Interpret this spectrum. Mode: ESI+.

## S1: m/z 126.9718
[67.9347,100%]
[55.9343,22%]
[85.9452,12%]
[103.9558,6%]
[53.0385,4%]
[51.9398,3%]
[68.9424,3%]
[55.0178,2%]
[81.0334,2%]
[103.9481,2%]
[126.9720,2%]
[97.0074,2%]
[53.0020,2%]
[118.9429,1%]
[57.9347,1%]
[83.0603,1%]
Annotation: Likely inorganic or metal-containing ion. Observed at 1110 s.

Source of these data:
Sample origin: Piper
MS platform: Orbitrap ID-X
Preparation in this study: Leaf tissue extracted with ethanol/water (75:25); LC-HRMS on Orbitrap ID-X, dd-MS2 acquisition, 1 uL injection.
Material: leaf
Extract: ethanol/water 75:25
Method: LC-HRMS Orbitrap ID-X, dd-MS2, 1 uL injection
Dataset: Piper Plants LC-HRMS Screening
Accession: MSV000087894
